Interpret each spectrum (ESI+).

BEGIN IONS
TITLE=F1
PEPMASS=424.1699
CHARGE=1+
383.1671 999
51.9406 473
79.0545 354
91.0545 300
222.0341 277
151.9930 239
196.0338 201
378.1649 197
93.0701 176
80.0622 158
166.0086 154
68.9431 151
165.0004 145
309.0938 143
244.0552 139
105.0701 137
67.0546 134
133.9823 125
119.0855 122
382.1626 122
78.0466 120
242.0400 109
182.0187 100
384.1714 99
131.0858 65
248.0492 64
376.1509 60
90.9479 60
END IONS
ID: Precursor loses CH2O2 to 378.1649. Small ions: 131.0858 C10H11+, 119.0855 C9H11+, 105.0701 C8H9+, 93.0701 C7H9+, 91.0545 C7H7+, 79.0545 C6H7+, 67.0546 C5H7+. Possible markers: 91.0545 (benzyl or tropylium). Formula: undetermined. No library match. tR 7.8 min.

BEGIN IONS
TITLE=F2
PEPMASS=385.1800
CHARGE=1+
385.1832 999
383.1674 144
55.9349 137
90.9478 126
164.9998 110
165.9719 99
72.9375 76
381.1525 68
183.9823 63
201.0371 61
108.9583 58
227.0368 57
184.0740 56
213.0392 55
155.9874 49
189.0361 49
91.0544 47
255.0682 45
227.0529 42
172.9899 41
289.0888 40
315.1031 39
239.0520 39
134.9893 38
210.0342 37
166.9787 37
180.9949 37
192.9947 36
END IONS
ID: Small ions: 91.0544 C7H7+. Possible markers: 91.0544 (benzyl or tropylium). Formula: undetermined. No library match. tR 8.0 min.

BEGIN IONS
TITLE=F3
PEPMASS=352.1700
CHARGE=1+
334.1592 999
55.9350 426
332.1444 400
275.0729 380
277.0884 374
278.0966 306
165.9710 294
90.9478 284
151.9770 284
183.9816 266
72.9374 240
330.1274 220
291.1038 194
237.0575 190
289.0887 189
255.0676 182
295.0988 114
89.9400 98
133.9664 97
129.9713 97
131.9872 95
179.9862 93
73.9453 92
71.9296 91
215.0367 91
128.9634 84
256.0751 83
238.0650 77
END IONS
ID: Likely iron adduct ion: FeC18H32O3+. tR 7.9 min.

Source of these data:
Species: Mus musculus
Instrument: Q Exactive
Study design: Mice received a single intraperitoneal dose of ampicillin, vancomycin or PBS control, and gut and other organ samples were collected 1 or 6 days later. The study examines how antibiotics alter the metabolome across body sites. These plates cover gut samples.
Run details: method: reverse phase C18, positive ESI, Q Exactive; material: ileum; extract: methanol-water (1:1)
Title: ABX 3D Mouse Plates 1-16
Repository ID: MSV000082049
